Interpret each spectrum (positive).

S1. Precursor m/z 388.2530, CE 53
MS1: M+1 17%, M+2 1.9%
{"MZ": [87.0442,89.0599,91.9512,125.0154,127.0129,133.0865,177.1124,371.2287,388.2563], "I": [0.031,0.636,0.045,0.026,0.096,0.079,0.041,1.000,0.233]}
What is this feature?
[M+NH4]+ of C16H34O9, probably Octaethylene glycol, OCCOCCOCCOCCOCCOCCOCCOCCO. Class: Organooxygen compounds. Eluted at 1.6 min.
Peak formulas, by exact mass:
m/z 89.0599 C4H9O2+
m/z 133.0865 C6H13O3+
m/z 177.1124 C8H17O4+
m/z 371.2287 C16H35O9+ (loss of NH3)
m/z 388.2563 precursor
Candidates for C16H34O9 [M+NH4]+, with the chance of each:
Octaethylene glycol, OCCOCCOCCOCCOCCOCCOCCOCCO 0.75
not listed 0.25

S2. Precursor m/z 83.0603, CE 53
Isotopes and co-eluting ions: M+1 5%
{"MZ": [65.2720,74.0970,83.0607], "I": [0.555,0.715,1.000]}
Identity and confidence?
Tentative composition C4H7N2+. This scan alone may not settle the call. Some main peaks are unassigned, so the spectrum may be mixed. Eluted at 1.6 min.

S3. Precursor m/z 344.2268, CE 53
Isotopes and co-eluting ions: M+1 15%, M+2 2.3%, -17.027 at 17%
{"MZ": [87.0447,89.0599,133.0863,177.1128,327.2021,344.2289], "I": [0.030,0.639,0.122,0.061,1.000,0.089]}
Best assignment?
Tentatively heptaethylene glycol, OCCOCCOCCOCCOCCOCCOCCO (C14H30O8, [M+NH4]+). Class: Organooxygen compounds. Eluted at 1.6 min.
Peak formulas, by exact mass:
m/z 89.0599 C4H9O2+
m/z 133.0863 C6H13O3+
m/z 177.1128 C8H17O4+
m/z 327.2021 C14H31O8+ (loss of NH3)
m/z 344.2289 precursor
Candidates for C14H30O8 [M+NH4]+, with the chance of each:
heptaethylene glycol, OCCOCCOCCOCCOCCOCCOCCO 0.56
not listed 0.44

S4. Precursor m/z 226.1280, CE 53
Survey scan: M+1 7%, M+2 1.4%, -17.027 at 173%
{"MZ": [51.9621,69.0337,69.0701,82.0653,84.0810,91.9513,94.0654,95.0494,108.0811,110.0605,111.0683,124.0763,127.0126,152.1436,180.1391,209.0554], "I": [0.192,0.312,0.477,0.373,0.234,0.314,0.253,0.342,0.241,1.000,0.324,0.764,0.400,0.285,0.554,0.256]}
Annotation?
Tentative composition C8H20NO6+. Eluted at 1.5 min.
Peak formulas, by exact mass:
m/z 69.0337 C4H5O+
m/z 69.0701 C5H9+
m/z 82.0653 C5H8N+
m/z 84.0810 C5H10N+
m/z 94.0654 C6H8N+
m/z 95.0494 C6H7O+
m/z 108.0811 C7H10N+
m/z 110.0605 C6H8NO+
m/z 124.0763 C7H10NO+
Candidates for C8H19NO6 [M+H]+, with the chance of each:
6-amino-4-(2-hydroxyethyl)hexane-1,2,3,4,5-pentol, NCC(O)C(O)(CCO)C(O)C(O)CO 0.13
not listed 0.87

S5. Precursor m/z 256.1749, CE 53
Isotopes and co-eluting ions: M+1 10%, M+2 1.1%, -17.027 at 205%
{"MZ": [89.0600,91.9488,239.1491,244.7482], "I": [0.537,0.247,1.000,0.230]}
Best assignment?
Tentative composition C10H26NO6+. Eluted at 1.5 min.
Peak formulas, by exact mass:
m/z 89.0600 C4H9O2+
m/z 239.1491 C10H23O6+ (loss of NH3)
Candidates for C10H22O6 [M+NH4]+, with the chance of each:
pentaethylene glycol, OCCOCCOCCOCCOCCO 0.30
not listed 0.70

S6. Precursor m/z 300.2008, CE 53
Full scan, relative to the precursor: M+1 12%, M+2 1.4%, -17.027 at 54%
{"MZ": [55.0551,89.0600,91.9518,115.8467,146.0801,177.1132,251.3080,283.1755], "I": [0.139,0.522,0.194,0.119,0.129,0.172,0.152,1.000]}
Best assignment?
Tentatively Hexaethylene glycol, OCCOCCOCCOCCOCCOCCO (C12H26O7, [M+NH4]+). Eluted at 1.6 min.
Peak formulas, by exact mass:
m/z 55.0551 C4H7+
m/z 89.0600 C4H9O2+
m/z 283.1755 C12H27O7+ (loss of NH3)
Candidates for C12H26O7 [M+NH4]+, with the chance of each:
Hexaethylene glycol, OCCOCCOCCOCCOCCOCCO 0.51
not listed 0.49

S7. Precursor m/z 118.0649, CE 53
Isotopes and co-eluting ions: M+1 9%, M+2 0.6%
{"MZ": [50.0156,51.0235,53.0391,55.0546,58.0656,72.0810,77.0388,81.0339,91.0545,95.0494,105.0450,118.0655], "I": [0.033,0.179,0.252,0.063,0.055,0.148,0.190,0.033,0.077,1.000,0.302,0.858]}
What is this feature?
Ion formula C8H8N+; adduct and structure open. May be an in-source fragment. Eluted at 1.6 min.

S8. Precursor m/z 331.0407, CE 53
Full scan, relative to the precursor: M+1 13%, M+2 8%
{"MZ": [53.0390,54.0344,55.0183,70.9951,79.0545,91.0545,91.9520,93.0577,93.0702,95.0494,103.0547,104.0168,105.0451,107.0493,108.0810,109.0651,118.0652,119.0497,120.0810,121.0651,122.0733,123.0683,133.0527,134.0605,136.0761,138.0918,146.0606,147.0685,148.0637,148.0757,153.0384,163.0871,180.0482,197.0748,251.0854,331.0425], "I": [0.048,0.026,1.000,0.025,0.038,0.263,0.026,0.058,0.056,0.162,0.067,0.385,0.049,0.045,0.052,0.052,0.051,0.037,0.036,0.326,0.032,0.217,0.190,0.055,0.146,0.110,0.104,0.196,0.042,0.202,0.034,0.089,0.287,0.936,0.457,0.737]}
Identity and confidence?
C12H15N2O5S2+; most likely C12H14N2O5S2 as [M+H]+. No structure assigned. Eluted at 1.6 min.
Peak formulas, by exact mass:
m/z 53.0390 C4H5+
m/z 55.0183 C3H3O+
m/z 91.0545 C7H7+
m/z 93.0702 C7H9+
m/z 95.0494 C6H7O+
m/z 103.0547 C8H7+
m/z 104.0168 C3H6NOS+
m/z 105.0451 C6H5N2+
m/z 107.0493 C7H7O+
m/z 108.0810 C7H10N+
m/z 109.0651 C7H9O+
m/z 118.0652 C8H8N+
m/z 121.0651 C8H9O+
m/z 123.0683 C7H9NO+•
m/z 133.0527 C8H7NO+•
m/z 134.0605 C8H8NO+
m/z 136.0761 C8H10NO+
m/z 138.0918 C8H12NO+
m/z 146.0606 C9H8NO+
m/z 147.0685 C9H9NO+•
m/z 148.0757 C9H10NO+
m/z 163.0871 C9H11N2O+
m/z 180.0482 C9H10NOS+
m/z 197.0748 C9H13N2OS+
m/z 251.0854 C12H15N2O2S+ (loss of SO3)
m/z 331.0425 precursor
Candidates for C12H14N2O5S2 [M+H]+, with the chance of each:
Cc1ccc(OS(=O)(=O)O)c(C)c1NC1=NC(=O)CCS1 (in silico) 0.09
Cc1cc(OS(=O)(=O)O)cc(C)c1NC1=NC(=O)CCS1 (in silico) 0.06
not listed 0.85

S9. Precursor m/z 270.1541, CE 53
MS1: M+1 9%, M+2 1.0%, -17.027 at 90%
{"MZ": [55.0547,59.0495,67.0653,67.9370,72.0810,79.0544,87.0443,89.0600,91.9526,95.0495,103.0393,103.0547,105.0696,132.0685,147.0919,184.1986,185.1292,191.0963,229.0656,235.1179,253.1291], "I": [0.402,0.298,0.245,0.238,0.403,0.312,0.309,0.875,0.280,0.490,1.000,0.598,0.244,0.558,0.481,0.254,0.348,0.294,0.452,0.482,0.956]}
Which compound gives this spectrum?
Tentative composition C10H24NO7+. Eluted at 1.5 min.
Peak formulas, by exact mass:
m/z 55.0547 C4H7+
m/z 59.0495 C3H7O+
m/z 72.0810 C4H10N+
m/z 79.0544 C6H7+
m/z 87.0443 C4H7O2+
m/z 89.0600 C4H9O2+
m/z 95.0495 C6H7O+
m/z 103.0393 C4H7O3+
m/z 103.0547 C8H7+
m/z 105.0696 C8H9+
m/z 235.1179 C10H19O6+ (loss of H2O + NH3)
m/z 253.1291 C10H21O7+ (loss of NH3)

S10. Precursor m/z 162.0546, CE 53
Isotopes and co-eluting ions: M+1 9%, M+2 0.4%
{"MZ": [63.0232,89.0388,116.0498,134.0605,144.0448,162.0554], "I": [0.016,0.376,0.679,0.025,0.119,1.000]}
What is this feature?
Tentatively 2,4-Quinolinediol, Oc1cc(O)c2ccccc2n1 (C9H7NO2, [M+H]+). Class: Quinolines and derivatives. Eluted at 1.7 min.
Peak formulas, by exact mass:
m/z 89.0388 C7H5+ (loss of C2H3NO2)
m/z 116.0498 C8H6N+ (loss of CH2O2)
m/z 144.0448 C9H6NO+ (loss of H2O)
m/z 162.0554 precursor
Candidates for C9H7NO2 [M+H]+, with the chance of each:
2,4-Quinolinediol, Oc1cc(O)c2ccccc2n1 0.62
2,8-Quinolinediol, O=c1ccc2cccc(O)c2[nH]1 0.04
not listed 0.34

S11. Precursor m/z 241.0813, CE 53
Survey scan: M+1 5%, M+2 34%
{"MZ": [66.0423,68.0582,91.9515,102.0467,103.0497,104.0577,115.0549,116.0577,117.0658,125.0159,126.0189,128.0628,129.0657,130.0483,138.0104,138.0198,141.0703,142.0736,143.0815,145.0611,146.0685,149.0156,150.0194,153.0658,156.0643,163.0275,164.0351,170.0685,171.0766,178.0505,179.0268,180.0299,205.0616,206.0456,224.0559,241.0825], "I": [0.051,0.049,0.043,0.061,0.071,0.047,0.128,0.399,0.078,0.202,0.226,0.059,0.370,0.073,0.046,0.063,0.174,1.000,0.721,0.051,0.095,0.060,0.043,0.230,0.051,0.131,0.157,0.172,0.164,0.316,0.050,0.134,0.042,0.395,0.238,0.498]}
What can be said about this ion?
Ion formula C12H15ClNO2+; adduct and structure open. The selected precursor is its M+1 isotope peak. Eluted at 1.5 min.

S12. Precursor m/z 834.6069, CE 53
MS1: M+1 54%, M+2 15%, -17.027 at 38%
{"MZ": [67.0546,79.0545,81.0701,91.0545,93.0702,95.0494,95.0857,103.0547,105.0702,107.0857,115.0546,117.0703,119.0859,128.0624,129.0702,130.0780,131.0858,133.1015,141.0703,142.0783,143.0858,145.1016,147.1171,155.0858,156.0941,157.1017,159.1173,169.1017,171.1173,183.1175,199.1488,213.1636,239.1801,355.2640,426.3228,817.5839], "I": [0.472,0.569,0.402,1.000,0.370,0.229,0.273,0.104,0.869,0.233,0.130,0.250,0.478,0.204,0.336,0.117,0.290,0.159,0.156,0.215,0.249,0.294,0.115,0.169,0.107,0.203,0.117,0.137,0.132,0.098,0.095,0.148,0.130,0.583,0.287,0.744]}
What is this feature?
[2M+NH4]+ of C24H40O5; probably cholic acid, CC(CCC(=O)O)C1CCC2C3C(O)CC4CC(O)CCC4(C)C3CC(O)C12C or a near isomer. Another ion of the same compound would help confirm this. Eluted at 1.6 min.
Peak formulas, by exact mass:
m/z 67.0546 C5H7+
m/z 79.0545 C6H7+
m/z 81.0701 C6H9+
m/z 91.0545 C7H7+
m/z 93.0702 C7H9+
m/z 95.0494 C6H7O+
m/z 95.0857 C7H11+
m/z 103.0547 C8H7+
m/z 105.0702 C8H9+
m/z 107.0857 C8H11+
m/z 115.0546 C9H7+
m/z 117.0703 C9H9+
m/z 119.0859 C9H11+
m/z 128.0624 C10H8+•
m/z 129.0702 C10H9+
m/z 130.0780 C10H10+•
m/z 131.0858 C10H11+
m/z 133.1015 C10H13+
m/z 141.0703 C11H9+
m/z 142.0783 C11H10+•
m/z 143.0858 C11H11+
m/z 145.1016 C11H13+
m/z 147.1171 C11H15+
m/z 155.0858 C12H11+
m/z 156.0941 C12H12+•
m/z 157.1017 C12H13+
m/z 159.1173 C12H15+
m/z 169.1017 C13H13+
m/z 171.1173 C13H15+
m/z 183.1175 C14H15+
m/z 199.1488 C15H19+
m/z 213.1636 C16H21+
m/z 239.1801 C18H23+
m/z 355.2640 C24H35O2+
m/z 426.3228 C24H44NO5+
m/z 817.5839 C48H81O10+ (loss of NH3)

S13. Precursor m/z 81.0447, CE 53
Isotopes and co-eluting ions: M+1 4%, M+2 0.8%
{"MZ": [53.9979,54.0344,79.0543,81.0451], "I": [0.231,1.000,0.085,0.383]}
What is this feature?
C4H5N2+; most likely C4H4N2 as [M+H]+. No structure assigned. This scan alone may not settle the call. Eluted at 1.6 min.
Peak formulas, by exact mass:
m/z 54.0344 C3H4N+ (loss of HCN)
m/z 81.0451 precursor
Candidates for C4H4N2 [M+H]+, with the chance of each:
Pyrimidine, c1cncnc1 0.33
Pyrazine, c1cnccn1 0.25
Pyridazine, c1ccnnc1 0.09
not listed 0.33

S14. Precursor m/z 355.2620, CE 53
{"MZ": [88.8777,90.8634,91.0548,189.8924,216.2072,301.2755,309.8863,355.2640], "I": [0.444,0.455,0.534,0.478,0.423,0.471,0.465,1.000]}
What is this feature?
Ion formula C24H35O2+; adduct and structure open. This scan alone may not settle the call. Some main peaks are unassigned, so the spectrum may be mixed. Eluted at 1.7 min.

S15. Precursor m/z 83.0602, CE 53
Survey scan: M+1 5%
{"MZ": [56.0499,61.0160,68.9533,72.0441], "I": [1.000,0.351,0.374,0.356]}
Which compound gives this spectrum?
C4H7N2+; most likely C4H6N2 as [M+H]+. No structure assigned. Some main peaks are unassigned, so the spectrum may be mixed. Eluted at 1.6 min.

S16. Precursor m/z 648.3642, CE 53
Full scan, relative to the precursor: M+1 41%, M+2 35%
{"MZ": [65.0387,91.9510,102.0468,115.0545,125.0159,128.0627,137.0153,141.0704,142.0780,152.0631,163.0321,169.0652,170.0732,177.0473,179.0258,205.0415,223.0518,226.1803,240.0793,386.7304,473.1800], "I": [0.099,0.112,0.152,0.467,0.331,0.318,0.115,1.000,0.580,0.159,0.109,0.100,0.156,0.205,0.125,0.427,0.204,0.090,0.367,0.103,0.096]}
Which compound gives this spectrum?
Unassigned. Eluted at 1.6 min.

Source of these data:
Organism or sample type: Rattus norvegicus
Acquired on: Thermo Q Exactive Orbitrap
Time: 3 weeks treatment
Treatment: vehicle (saline)
Health: control (group housed)
Material: serum
Sample: chromatography: HILIC; SeQuant ZIC-HILIC (150 x 2.1mm,5um); group: Control
Project: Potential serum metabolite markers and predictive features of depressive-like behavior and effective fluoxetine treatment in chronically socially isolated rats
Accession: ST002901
